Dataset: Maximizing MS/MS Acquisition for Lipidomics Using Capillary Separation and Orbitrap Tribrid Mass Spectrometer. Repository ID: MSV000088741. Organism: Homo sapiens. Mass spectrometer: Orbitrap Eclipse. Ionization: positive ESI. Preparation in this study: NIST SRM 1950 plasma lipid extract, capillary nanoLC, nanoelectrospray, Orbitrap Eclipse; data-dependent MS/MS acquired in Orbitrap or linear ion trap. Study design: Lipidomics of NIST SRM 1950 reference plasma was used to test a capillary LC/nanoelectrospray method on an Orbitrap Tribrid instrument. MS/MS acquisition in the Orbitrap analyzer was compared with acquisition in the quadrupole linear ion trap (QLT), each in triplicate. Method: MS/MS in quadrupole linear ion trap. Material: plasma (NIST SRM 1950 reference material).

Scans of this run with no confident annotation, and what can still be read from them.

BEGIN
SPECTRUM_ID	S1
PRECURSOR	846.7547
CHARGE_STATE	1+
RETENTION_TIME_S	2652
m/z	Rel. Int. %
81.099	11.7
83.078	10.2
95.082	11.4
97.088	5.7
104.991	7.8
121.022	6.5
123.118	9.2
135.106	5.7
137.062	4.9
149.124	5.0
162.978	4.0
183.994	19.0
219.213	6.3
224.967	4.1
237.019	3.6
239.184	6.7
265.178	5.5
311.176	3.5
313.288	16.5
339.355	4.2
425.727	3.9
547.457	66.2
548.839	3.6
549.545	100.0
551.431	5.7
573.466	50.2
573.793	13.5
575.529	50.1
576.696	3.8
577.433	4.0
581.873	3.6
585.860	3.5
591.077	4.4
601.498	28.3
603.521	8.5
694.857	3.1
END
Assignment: Tentative composition C53H100NO6+.

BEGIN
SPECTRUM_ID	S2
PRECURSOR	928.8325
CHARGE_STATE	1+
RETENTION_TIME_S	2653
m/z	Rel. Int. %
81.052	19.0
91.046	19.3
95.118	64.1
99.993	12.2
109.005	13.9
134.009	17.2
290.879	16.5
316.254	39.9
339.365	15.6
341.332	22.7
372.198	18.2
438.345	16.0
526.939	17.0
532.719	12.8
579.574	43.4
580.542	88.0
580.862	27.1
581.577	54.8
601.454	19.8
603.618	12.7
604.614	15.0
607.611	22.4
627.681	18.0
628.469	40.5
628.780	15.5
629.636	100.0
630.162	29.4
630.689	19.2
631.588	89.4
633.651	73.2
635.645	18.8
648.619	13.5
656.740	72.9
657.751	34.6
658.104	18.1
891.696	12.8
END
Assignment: Ion formula C59H110NO6+; adduct and structure open.

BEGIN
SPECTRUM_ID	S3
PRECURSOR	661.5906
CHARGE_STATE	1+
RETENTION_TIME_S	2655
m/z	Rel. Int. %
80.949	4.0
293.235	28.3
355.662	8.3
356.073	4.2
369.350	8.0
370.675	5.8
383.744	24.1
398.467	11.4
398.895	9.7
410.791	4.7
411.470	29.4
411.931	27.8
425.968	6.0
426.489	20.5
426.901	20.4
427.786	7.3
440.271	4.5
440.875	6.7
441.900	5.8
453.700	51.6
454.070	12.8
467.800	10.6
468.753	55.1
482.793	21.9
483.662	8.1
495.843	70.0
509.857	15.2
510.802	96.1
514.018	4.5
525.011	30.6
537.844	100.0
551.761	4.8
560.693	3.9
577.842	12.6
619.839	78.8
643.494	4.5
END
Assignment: Likely inorganic or metal-containing ion. Confidence 0.65.

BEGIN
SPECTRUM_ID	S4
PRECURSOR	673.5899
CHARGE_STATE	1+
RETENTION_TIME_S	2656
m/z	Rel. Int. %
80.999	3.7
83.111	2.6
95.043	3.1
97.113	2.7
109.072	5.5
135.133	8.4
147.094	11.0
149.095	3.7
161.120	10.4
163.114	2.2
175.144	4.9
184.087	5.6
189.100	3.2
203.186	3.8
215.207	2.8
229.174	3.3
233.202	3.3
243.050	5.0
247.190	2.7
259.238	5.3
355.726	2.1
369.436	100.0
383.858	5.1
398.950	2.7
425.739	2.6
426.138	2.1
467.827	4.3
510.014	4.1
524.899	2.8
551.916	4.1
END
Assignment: Tentative composition C45H78NaO2+. Another ion of the same compound would help confirm this. Some main peaks are unassigned, so the spectrum may be mixed.

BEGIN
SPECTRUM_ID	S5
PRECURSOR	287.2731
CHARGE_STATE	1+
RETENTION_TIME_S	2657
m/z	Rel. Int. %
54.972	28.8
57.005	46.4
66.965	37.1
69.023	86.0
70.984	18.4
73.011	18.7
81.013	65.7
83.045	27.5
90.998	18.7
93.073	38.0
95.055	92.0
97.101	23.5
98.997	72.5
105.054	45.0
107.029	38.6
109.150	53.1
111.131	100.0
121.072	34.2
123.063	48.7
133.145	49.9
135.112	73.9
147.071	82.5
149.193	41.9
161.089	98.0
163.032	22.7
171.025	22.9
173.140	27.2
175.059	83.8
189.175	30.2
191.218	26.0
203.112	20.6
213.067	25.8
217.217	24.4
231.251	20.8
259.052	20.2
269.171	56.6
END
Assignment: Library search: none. No confident formula.

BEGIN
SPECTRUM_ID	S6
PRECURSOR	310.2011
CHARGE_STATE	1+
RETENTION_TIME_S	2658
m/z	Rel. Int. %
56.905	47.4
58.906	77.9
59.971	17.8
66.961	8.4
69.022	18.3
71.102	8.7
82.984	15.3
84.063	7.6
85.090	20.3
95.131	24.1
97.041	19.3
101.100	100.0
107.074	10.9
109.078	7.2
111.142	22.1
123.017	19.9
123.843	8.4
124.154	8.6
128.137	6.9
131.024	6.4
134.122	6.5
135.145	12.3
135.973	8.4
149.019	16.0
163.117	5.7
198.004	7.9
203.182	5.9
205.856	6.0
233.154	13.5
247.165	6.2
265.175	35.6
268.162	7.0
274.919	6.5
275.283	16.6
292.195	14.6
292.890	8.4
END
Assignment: Tentative composition C17H28NO4+. Some main peaks are unassigned, so the spectrum may be mixed.

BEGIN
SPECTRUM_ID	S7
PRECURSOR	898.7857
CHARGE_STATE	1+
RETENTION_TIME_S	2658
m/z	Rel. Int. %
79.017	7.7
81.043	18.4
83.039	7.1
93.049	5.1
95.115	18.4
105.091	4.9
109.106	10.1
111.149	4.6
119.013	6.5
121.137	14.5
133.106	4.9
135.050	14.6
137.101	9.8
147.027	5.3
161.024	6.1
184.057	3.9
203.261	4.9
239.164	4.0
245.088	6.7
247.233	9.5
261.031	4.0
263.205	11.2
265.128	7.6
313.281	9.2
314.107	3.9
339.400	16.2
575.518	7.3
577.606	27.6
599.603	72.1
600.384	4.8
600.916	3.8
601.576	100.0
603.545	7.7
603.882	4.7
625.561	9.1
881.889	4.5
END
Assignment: Tentative composition C57H104NO6+.

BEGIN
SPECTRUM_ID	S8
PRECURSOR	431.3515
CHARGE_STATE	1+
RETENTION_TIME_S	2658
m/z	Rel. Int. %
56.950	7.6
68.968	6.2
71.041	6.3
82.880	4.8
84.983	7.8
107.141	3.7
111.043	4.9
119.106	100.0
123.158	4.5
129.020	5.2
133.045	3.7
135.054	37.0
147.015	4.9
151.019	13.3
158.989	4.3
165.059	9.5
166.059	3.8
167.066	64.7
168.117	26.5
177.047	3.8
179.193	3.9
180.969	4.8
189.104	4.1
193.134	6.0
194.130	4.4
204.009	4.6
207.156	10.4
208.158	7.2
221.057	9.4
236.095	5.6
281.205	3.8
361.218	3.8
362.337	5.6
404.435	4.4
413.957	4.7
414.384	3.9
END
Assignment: Ion formula C28H47O3+; adduct and structure open. A better scan would help confirm this. Some main peaks are unassigned, so the spectrum may be mixed.

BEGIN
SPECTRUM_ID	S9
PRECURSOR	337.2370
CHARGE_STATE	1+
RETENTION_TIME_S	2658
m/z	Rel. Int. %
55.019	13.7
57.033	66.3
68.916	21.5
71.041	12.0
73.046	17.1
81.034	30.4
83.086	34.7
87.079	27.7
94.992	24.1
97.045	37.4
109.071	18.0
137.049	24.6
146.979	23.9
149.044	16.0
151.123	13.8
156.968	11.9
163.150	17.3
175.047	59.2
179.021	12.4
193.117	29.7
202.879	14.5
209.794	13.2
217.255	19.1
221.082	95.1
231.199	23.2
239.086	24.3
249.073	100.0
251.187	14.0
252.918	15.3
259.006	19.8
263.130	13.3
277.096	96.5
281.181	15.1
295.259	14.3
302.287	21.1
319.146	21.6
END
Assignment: Tentative composition C20H33O4+. Some main peaks are unassigned, so the spectrum may be mixed.

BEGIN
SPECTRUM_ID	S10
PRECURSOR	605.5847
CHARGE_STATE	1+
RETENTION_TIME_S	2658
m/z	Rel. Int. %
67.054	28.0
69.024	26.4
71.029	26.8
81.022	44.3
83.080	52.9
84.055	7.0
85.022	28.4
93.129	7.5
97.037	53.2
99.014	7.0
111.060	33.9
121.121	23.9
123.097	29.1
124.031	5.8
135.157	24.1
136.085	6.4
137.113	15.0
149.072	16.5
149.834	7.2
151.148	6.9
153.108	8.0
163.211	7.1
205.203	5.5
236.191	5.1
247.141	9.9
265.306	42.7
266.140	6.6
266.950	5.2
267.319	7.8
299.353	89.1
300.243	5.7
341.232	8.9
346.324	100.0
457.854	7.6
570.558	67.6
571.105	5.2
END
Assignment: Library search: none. No confident formula.

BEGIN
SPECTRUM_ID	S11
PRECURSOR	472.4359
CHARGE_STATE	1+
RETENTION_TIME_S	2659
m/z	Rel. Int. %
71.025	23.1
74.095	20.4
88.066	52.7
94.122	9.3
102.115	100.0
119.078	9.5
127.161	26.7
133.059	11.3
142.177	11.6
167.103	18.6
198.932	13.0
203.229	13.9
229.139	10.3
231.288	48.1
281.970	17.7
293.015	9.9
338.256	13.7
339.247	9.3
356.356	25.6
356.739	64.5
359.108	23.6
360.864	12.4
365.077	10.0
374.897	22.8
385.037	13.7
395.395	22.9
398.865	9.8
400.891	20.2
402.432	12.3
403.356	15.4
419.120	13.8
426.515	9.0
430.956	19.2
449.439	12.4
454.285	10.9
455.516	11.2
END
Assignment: Tentative composition C28H58NO4+. A better scan would help confirm this. Some main peaks are unassigned, so the spectrum may be mixed.

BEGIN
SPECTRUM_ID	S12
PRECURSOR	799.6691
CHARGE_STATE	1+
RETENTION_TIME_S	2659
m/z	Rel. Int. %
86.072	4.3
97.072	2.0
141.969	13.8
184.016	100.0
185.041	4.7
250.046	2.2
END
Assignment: Ion C46H92N2O6P+, likely [M+H]+ of C46H91N2O6P; structure open. A better scan would help confirm this. Confidence 0.81.
Fragment ions: m/z 184.016 C7H7NO3P+; m/z 141.969 C4HNO3P+

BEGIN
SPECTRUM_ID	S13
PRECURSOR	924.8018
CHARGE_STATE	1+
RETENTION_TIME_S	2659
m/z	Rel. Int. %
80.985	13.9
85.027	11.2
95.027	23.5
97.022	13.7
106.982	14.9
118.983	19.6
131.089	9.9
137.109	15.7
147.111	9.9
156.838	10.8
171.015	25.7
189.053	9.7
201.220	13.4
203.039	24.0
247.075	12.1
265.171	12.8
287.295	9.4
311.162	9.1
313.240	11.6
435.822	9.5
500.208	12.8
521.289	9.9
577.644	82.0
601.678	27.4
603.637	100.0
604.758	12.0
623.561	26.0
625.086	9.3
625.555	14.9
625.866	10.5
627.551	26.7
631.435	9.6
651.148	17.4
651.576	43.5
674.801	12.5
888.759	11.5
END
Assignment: Ion formula C57H107NNaO6+; adduct and structure open. Another ion of the same compound would help confirm this.

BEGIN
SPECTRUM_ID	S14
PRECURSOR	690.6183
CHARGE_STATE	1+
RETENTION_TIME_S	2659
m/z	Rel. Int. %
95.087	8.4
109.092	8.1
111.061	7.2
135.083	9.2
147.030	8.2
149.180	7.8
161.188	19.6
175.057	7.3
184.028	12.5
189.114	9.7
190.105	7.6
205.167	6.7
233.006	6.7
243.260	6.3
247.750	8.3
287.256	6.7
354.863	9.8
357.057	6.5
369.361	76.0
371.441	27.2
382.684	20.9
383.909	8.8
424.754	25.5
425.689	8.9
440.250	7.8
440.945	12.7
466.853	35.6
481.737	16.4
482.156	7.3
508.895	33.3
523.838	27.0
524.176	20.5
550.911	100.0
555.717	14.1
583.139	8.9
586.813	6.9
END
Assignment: Tentative composition C47H80NO2+. Some main peaks are unassigned, so the spectrum may be mixed.

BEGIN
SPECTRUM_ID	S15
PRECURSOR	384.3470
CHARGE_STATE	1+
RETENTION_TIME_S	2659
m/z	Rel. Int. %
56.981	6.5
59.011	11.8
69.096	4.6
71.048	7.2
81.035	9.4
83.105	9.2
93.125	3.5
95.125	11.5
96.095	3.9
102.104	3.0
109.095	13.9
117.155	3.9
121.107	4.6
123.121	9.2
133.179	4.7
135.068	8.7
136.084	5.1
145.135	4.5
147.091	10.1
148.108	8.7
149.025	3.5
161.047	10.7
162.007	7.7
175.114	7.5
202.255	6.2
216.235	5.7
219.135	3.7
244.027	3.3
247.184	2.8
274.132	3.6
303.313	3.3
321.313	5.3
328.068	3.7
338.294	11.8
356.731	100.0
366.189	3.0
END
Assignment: Tentative composition C23H46NO3+. Some main peaks are unassigned, so the spectrum may be mixed.

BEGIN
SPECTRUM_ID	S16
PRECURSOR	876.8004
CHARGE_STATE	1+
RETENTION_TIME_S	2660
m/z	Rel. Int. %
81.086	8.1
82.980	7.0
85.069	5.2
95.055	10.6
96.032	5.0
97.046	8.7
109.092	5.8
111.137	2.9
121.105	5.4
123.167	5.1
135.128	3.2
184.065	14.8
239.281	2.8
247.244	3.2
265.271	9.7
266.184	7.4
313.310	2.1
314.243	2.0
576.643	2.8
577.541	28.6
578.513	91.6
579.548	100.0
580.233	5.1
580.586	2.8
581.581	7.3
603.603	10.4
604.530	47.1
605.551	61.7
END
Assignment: Tentative composition C55H106NO6+.
